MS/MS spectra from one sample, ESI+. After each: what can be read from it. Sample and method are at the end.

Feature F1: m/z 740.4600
- 87.044=201 (C4H7O2+)
- 89.060=1000 (C4H9O2+)
- 131.071=58 (C6H11O3+)
- 133.086=589 (C6H13O3+)
- 177.112=147 (C8H17O4+)
- 181.050=56 (C9H9O4+)
Interpretation: [M+NH4]+ of C32H66O17, probably HO-PEG16-OH, OCCOCCOCCOCCOCCOCCOCCOCCOCCOCCOCCOCCOCCOCCOCCOCCO. Class: Organooxygen compounds. Estimated probability 0.84. Retention time: 135 s.
Chance of each structure for C32H66O17 [M+NH4]+: HO-PEG16-OH, OCCOCCOCCOCCOCCOCCOCCOCCOCCOCCOCCOCCOCCOCCOCCOCCO 0.84 | not listed 0.16

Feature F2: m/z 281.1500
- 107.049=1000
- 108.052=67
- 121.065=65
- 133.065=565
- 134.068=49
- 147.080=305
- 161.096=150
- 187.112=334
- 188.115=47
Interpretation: Tentative formulas, best first: C14H21N2O4+ (100% of fragment height). Top candidate: [M+H]+ of C14H20N2O4. Under C14H21N2O4+: assigned ions: 187.112 C13H15O+, 161.096 C11H13O+, 147.080 C10H11O+, 133.065 C9H9O+, 121.065 C8H9O+, 107.049 C7H7O+. Retention time: 138 s.

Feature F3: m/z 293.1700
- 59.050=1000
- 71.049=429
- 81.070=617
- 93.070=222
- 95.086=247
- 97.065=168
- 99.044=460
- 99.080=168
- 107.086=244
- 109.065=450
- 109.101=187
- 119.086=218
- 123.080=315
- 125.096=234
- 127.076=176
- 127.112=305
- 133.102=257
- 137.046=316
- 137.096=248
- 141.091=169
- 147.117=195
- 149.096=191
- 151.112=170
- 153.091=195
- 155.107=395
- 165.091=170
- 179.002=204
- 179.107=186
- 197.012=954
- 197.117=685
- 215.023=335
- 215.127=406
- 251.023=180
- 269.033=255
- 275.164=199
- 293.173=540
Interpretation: Small ions: 147.117 C11H15+, 133.102 C10H13+, 119.086 C9H11+, 109.101 C8H13+, 107.086 C8H11+, 95.086 C7H11+, 93.070 C7H9+, 81.070 C6H9+, 59.050 C3H7O+. Retention time: 136 s.

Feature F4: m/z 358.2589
- 57.034=238 (C3H5O+)
- 71.050=258 (C4H7O+)
- 74.097=1000
- 81.070=231 (C6H9+)
- 85.065=227 (C5H9O+)
- 93.070=290 (C7H9+)
- 95.049=293 (C6H7O+)
- 95.086=402 (C7H11+)
- 97.065=227 (C6H9O+)
- 99.044=612 (C5H7O2+)
- 107.086=346 (C8H11+)
- 109.065=476 (C7H9O+)
- 111.080=381 (C7H11O+)
- 123.081=460 (C8H11O+)
- 125.060=371 (C7H9O2+)
- 125.096=430 (C8H13O+)
- 127.075=347 (C7H11O2+)
- 135.080=406 (C9H11O+)
- 137.060=444 (C8H9O2+)
- 137.096=349 (C9H13O+)
- 141.091=257 (C8H13O2+)
- 149.096=295 (C10H13O+)
- 153.091=480 (C9H13O2+)
- 155.107=303 (C9H15O2+)
- 159.117=276 (C12H15+ loss of C7H21NO5)
- 165.091=333 (C10H13O2+ loss of C9H23NO3)
- 167.107=261 (C10H15O2+ loss of C9H21NO3)
- 183.102=319 (C10H15O3+ loss of C9H21NO2)
- 195.102=249 (C11H15O3+ loss of C8H21NO2)
- 211.132=268 (C12H19O3+ loss of C7H17NO2)
- 213.111=241 (C11H17O4+ loss of C8H19NO)
- 258.171=366 (C13H24NO4+ loss of C6H12O)
- 259.169=358 (C17H23O2+ loss of C2H13NO3)
- 277.179=483 (C17H25O3+ loss of C2H11NO2)
- 295.189=686 (C17H27O4+ loss of C2H9NO)
- 358.260=500 (C19H36NO5+ precursor)
Interpretation: Ion formula probably C19H36NO5+. Estimated probability 0.81. Retention time: 142 s.

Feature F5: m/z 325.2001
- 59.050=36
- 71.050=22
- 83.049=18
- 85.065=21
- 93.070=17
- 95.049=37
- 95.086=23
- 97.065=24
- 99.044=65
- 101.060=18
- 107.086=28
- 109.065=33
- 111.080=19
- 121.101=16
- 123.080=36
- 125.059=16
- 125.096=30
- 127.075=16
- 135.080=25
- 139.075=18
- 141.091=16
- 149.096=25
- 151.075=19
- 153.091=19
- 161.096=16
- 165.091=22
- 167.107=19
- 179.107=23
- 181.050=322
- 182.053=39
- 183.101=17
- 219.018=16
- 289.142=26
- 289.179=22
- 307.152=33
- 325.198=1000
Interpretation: Tentative formulas, best first: C18H29O5+ (86% of fragment height). Under C18H29O5+: assigned ions: 289.179 C18H25O3+, 183.101 C10H15O3+, 181.050 C9H9O4+, 179.107 C11H15O2+, 167.107 C10H15O2+, 165.091 C10H13O2+, 161.096 C11H13O+, 153.091 C9H13O2+, 151.075 C9H11O2+, 149.096 C10H13O+, 141.091 C8H13O2+, 139.075 C8H11O2+, 135.080 C9H11O+, 127.075 C7H11O2+, 125.096 C8H13O+, 125.059 C7H9O2+, 123.080 C8H11O+, 121.101 C9H13+, 111.080 C7H11O+, 109.065 C7H9O+, 107.086 C8H11+, 101.060 C5H9O2+, 99.044 C5H7O2+, 97.065 C6H9O+, 95.086 C7H11+, 95.049 C6H7O+, 93.070 C7H9+, 85.065 C5H9O+, 83.049 C5H7O+, 71.050 C4H7O+, 59.050 C3H7O+. Retention time: 141 s.

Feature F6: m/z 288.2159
- 69.034=177 (C4H5O+)
- 71.049=208 (C4H7O+)
- 81.070=182 (C6H9+)
- 93.070=207 (C7H9+ loss of C8H21NO4)
- 95.049=169 (C6H7O+ loss of C9H23NO3)
- 95.085=184 (C7H11+ loss of C8H19NO4)
- 97.065=211 (C6H9O+ loss of C9H21NO3)
- 99.044=355 (C5H7O2+ loss of C10H23NO2)
- 101.060=187 (C5H9O2+ loss of C10H21NO2)
- 107.049=1000 (C7H7O+ loss of C8H23NO3)
- 107.086=286 (C8H11+ loss of C7H19NO4)
- 109.065=255 (C7H9O+ loss of C8H21NO3)
- 111.080=364 (C7H11O+ loss of C8H19NO3)
- 121.101=292 (C9H13+ loss of C6H17NO4)
- 123.080=187 (C8H11O+ loss of C7H19NO3)
- 125.060=298 (C7H9O2+ loss of C8H21NO2)
- 125.096=233 (C8H13O+ loss of C7H17NO3)
- 126.063=217
- 127.075=189 (C7H11O2+ loss of C8H19NO2)
- 137.096=270 (C9H13O+ loss of C6H17NO3)
- 143.107=187 (C8H15O2+ loss of C7H15NO2)
- 147.080=163 (C10H11O+ loss of C5H19NO3)
- 149.096=710 (C10H13O+ loss of C5H17NO3)
- 165.091=171
- 167.107=315
- 207.138=768 (C13H19O2+ loss of C2H11NO2)
- 209.117=352
- 210.121=449
- 213.112=598
- 225.149=762 (C13H21O3+ loss of C2H9NO)
- 235.133=230
- 252.131=406
- 253.144=684
- 269.138=256
- 270.141=467
- 288.217=230 (C15H30NO4+ precursor)
Interpretation: Ion formula probably C15H30NO4+. This scan alone may not settle the call. Estimated probability 0.79. Retention time: 137 s.

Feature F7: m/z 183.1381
- 67.055=60 (C5H7+ loss of C6H12O2)
- 71.049=388 (C4H7O+ loss of C7H12O)
- 81.070=163 (C6H9+ loss of C5H10O2)
- 89.060=309
- 93.070=83 (C7H9+ loss of C4H10O2)
- 95.049=104 (C6H7O+ loss of C5H12O)
- 95.086=815 (C7H11+ loss of C4H8O2)
- 96.089=72
- 97.065=99 (C6H9O+ loss of C5H10O)
- 99.044=69 (C5H7O2+ loss of C6H12)
- 107.086=104 (C8H11+ loss of C3H8O2)
- 109.101=50 (C8H13+ loss of C3H6O2)
- 113.964=175
- 119.086=69 (C9H11+ loss of C2H8O2)
- 121.101=101 (C9H13+ loss of C2H6O2)
- 123.044=121
- 123.080=187 (C8H11O+ loss of C3H8O)
- 123.117=1000 (C9H15+ loss of C2H4O2)
- 124.120=101
- 125.060=126 (C7H9O2+ loss of C4H10)
- 125.096=342 (C8H13O+ loss of C3H6O)
- 131.974=70
- 137.096=109 (C9H13O+ loss of C2H6O)
- 141.127=420 (C9H17O+ loss of C2H2O)
- 142.064=68
- 151.070=196
- 160.075=67
- 165.091=131
- 165.127=115 (C11H17O+ loss of H2O)
- 183.138=138 (C11H19O2+ precursor)
Interpretation: Ion C11H19O2+, likely [M+H]+ of C11H18O2; structure open. Estimated probability 0.86. Retention time: 134 s.

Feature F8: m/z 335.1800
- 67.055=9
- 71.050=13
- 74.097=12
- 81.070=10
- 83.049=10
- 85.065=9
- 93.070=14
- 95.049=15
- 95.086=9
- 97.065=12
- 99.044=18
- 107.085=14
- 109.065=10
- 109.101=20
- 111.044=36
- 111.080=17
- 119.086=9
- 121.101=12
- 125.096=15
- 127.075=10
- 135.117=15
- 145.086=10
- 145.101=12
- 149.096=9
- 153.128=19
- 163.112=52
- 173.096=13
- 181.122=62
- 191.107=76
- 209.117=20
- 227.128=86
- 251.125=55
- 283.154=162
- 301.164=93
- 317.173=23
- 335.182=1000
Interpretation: Small ions: 145.101 C11H13+, 135.117 C10H15+, 121.101 C9H13+, 119.086 C9H11+, 109.101 C8H13+, 107.085 C8H11+, 95.086 C7H11+, 93.070 C7H9+, 81.070 C6H9+, 74.097 C4H12N+, 71.050 C4H7O+, 67.055 C5H7+. Retention time: 140 s.

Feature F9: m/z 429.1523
- 73.029=69 (C3H5O2+)
- 80.055=51
- 87.044=59 (C4H7O2+)
- 89.060=279 (C4H9O2+)
- 103.039=50 (C4H7O3+)
- 133.086=128 (C6H13O3+)
- 217.047=48 (C10H10NaO4+)
- 232.071=1000 (C11H13NaO4+•)
- 233.075=142
- 240.061=58
- 259.047=41 (C10H11O8+ loss of C11H15Na)
- 412.118=70
- 429.152=708 (C21H26NaO8+ precursor)
Interpretation: Ion C21H26NaO8+, likely [M+Na]+ of C21H26O8; structure open. Estimated probability 0.85. Retention time: 139 s.
Chance of each structure for C21H26O8 [M+Na]+: COc1cc(C(O)C(CO)Oc2c(OC)cc(C=CCO)cc2OC)ccc1O 0.47 | not listed 0.53

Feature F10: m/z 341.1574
- 69.034=14 (C4H5O+)
- 71.049=18 (C4H7O+)
- 74.097=15
- 81.070=15 (C6H9+)
- 93.070=15 (C7H9+)
- 95.049=23 (C6H7O+)
- 95.086=20 (C7H11+)
- 97.065=21 (C6H9O+)
- 99.044=41 (C5H7O2+)
- 101.060=15 (C5H9O2+)
- 107.086=21 (C8H11+)
- 109.065=36 (C7H9O+)
- 111.081=24 (C7H11O+)
- 119.085=14 (C9H11+)
- 123.080=20 (C8H11O+)
- 125.060=17 (C7H9O2+)
- 125.096=22 (C8H13O+)
- 127.075=18 (C7H11O2+)
- 135.081=17 (C9H11O+)
- 137.060=17 (C8H9O2+)
- 137.096=13 (C9H13O+)
- 139.075=18 (C8H11O2+)
- 141.091=16 (C8H13O2+)
- 149.096=20 (C10H13O+ loss of C5H13NaO6)
- 151.076=17 (C9H11O2+ loss of C6H15NaO5)
- 153.091=26 (C9H13O2+ loss of C6H13NaO5)
- 165.091=20 (C10H13O2+ loss of C5H13NaO5)
- 183.102=19 (C10H15O3+ loss of C5H11NaO4)
- 267.156=95 (C13H24NaO4+ loss of C2H2O3)
- 268.159=14
- 301.096=13
- 305.138=14
- 305.174=20
- 307.154=14
- 323.185=25
- 341.157=1000 (C15H26NaO7+ precursor)
Interpretation: Ion formula probably C15H26NaO7+. Another ion of the same compound would help confirm this. Estimated probability 0.90. Retention time: 135 s.

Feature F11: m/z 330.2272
- 93.070=66 (C7H9+)
- 95.086=82 (C7H11+)
- 97.065=55 (C6H9O+)
- 99.044=128 (C5H7O2+)
- 107.086=81 (C8H11+)
- 109.065=81 (C7H9O+)
- 111.080=57 (C7H11O+)
- 119.086=52 (C9H11+)
- 121.101=63 (C9H13+)
- 123.081=100 (C8H11O+)
- 125.060=84 (C7H9O2+)
- 125.096=85 (C8H13O+)
- 127.075=65 (C7H11O2+)
- 135.081=63 (C9H11O+ loss of C8H21NO4)
- 137.060=78 (C8H9O2+ loss of C9H23NO3)
- 137.096=51 (C9H13O+ loss of C8H19NO4)
- 141.091=79 (C8H13O2+ loss of C9H19NO3)
- 149.096=74 (C10H13O+ loss of C7H19NO4)
- 153.091=55 (C9H13O2+ loss of C8H19NO3)
- 155.107=86 (C9H15O2+ loss of C8H17NO3)
- 167.107=167 (C10H15O2+ loss of C7H17NO3)
- 185.117=53 (C10H17O3+ loss of C7H15NO2)
- 189.127=56
- 191.107=92
- 197.117=70 (C11H17O3+ loss of C6H15NO2)
- 209.117=575
- 210.121=76
- 231.138=67 (C15H19O2+ loss of C2H13NO3)
- 249.148=249 (C15H21O3+ loss of C2H11NO2)
- 267.159=1000 (C15H23O4+ loss of C2H9NO)
- 268.162=188
- 277.143=55
- 277.180=74 (C17H25O3+ loss of 2 H2O + NH3)
- 295.154=50
- 295.190=72 (C17H27O4+ loss of H2O + NH3)
- 330.228=181 (C17H32NO5+ precursor)
Interpretation: Ion C17H32NO5+, likely [M+NH4]+ of C17H28O5; structure open. Estimated probability 0.84. Retention time: 139 s.
Chance of each structure for C17H28O5 [M+NH4]+: Arteether, CCOC1OC2OC3(C)CCC4C(C)CCC(C1C)C24OO3 0.22 | not listed 0.78

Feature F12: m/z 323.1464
- 55.055=61 (C4H7+)
- 80.023=128
- 83.049=78 (C5H7O+)
- 99.044=61 (C5H7O2+)
- 101.060=149 (C5H9O2+)
- 107.049=103 (C7H7O+)
- 113.096=40 (C7H13O+)
- 123.042=1000 (C5H8NaO2+)
- 123.080=40 (C8H11O+)
- 124.044=53
- 125.096=40 (C8H13O+ loss of C7H11NaO5)
- 135.080=40 (C9H11O+ loss of C6H13NaO5)
- 167.068=104 (C7H12NaO3+ loss of C8H12O3)
- 223.094=180 (C10H16NaO4+ loss of C5H8O2)
- 305.141=44
- 305.169=44
- 323.146=740 (C15H24NaO6+ precursor)
Interpretation: Ion C15H24NaO6+, likely [M+Na]+ of C15H24O6; structure open. Estimated probability 0.90. Retention time: 137 s.

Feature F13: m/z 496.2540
- 107.049=1000 (C7H7O+)
- 108.052=65
- 133.065=202 (C9H9O+)
- 147.080=102 (C10H11O+)
- 161.096=58 (C11H13O+)
- 187.112=233 (C13H15O+)
- 281.153=182
Interpretation: [M+NH4]+ of C25H34O9; a weak lead is OCC1OC(OC(CCc2ccc(O)cc2)CC(O)CCc2ccc(O)cc2)C(O)C(O)C1O or something close to it. Estimated probability 0.52. Retention time: 138 s.
Chance of each structure for C25H34O9 [M+NH4]+: OCC1OC(OC(CCc2ccc(O)cc2)CC(O)CCc2ccc(O)cc2)C(O)C(O)C1O 0.52 | OCC1OC(OC(CCc2ccc(O)cc2)C(O)CCCc2ccc(O)cc2)C(O)C(O)C1O 0.06 | not listed 0.42

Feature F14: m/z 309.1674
- 59.050=37 (C3H7O+)
- 69.034=25 (C4H5O+)
- 71.049=36 (C4H7O+)
- 81.070=24 (C6H9+)
- 85.029=26 (C4H5O2+)
- 85.065=34 (C5H9O+)
- 93.070=32 (C7H9+)
- 95.049=35 (C6H7O+)
- 95.086=34 (C7H11+)
- 97.028=34 (C5H5O2+)
- 97.065=33 (C6H9O+)
- 99.044=90 (C5H7O2+)
- 99.080=23 (C6H11O+)
- 107.086=44 (C8H11+)
- 109.065=56 (C7H9O+)
- 111.081=24 (C7H11O+ loss of C8H15NaO4)
- 119.086=29 (C9H11+ loss of C6H15NaO5)
- 121.101=35 (C9H13+ loss of C6H13NaO5)
- 123.080=45 (C8H11O+ loss of C7H15NaO4)
- 125.060=25 (C7H9O2+ loss of C8H17NaO3)
- 125.096=44 (C8H13O+ loss of C7H13NaO4)
- 127.075=25 (C7H11O2+ loss of C8H15NaO3)
- 133.101=25 (C10H13+ loss of C5H13NaO5)
- 135.080=35 (C9H11O+ loss of C6H15NaO4)
- 137.096=29 (C9H13O+ loss of C6H13NaO4)
- 145.101=23 (C11H13+ loss of C4H13NaO5)
- 149.096=40 (C10H13O+ loss of C5H13NaO4)
- 151.076=25 (C9H11O2+ loss of C6H15NaO3)
- 163.112=37 (C11H15O+ loss of C4H11NaO4)
- 165.090=23 (C10H13O2+ loss of C5H13NaO3)
- 167.070=34 (C9H11O3+ loss of C6H15NaO2)
- 205.122=47 (C13H17O2+ loss of C2H9NaO3)
- 223.133=28 (C13H19O3+ loss of C2H7NaO2)
- 291.158=35 (C15H24NaO4+ loss of H2O)
- 291.196=38
- 309.166=1000 (C15H26NaO5+ precursor)
Interpretation: Ion formula probably C15H26NaO5+. Estimated probability 0.64. Retention time: 135 s.

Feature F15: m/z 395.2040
- 59.050=24 (C3H7O+)
- 71.050=26 (C4H7O+)
- 81.070=23 (C6H9+)
- 83.049=22 (C5H7O+)
- 85.065=30 (C5H9O+)
- 89.060=21 (C4H9O2+)
- 93.070=33 (C7H9+)
- 95.049=29 (C6H7O+)
- 95.086=31 (C7H11+)
- 97.065=25 (C6H9O+)
- 99.044=54 (C5H7O2+)
- 107.049=45 (C7H7O+)
- 107.086=46 (C8H11+)
- 109.065=34 (C7H9O+)
- 109.101=23 (C8H13+)
- 119.086=23 (C9H11+)
- 121.101=25 (C9H13+)
- 123.043=27 (C7H7O2+)
- 123.081=41 (C8H11O+)
- 125.096=71 (C8H13O+)
- 127.112=24 (C8H15O+)
- 133.102=20 (C10H13+)
- 135.081=22 (C9H11O+)
- 141.091=21 (C8H13O2+)
- 145.102=27 (C11H13+)
- 149.096=20 (C10H13O+)
- 153.091=32 (C9H13O2+)
- 155.107=21 (C9H15O2+)
- 162.068=30 (C10H10O2+•)
- 179.070=20 (C10H11O3+)
- 209.117=30 (C12H17O3+ loss of C7H15NaO4)
- 223.095=21 (C10H16NaO4+ loss of C9H16O3)
- 307.151=20 (C15H24NaO5+ loss of C4H8O2)
- 333.205=22 (C18H30NaO4+ loss of CH2O3)
- 377.195=46 (C19H30NaO6+ loss of H2O)
- 395.205=1000 (C19H32NaO7+ precursor)
Interpretation: Ion C19H32NaO7+, likely [M+Na]+ of C19H32O7; structure open. Estimated probability 0.78. Retention time: 138 s.

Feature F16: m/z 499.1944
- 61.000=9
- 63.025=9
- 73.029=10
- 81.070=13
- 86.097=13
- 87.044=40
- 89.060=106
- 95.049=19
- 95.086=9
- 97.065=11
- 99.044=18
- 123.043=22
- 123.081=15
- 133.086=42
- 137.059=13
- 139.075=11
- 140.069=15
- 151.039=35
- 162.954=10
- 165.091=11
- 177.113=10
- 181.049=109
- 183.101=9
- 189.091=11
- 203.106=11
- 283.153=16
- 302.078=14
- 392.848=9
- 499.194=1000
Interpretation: Small ions: 123.081 C8H11O+, 97.065 C6H9O+, 95.086 C7H11+, 89.060 C4H9O2+, 87.044 C4H7O2+, 86.097 C5H12N+, 81.070 C6H9+, 73.029 C3H5O2+. Retention time: 141 s.

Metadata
Organism: Homo sapiens
Acquired on: Q Exactive
Study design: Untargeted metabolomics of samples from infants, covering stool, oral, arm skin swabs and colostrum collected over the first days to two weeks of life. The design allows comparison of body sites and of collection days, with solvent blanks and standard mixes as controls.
Material: arm skin swab
Extract: ethanol-water (9:1)
Method: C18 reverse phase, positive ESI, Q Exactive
Time: day 5
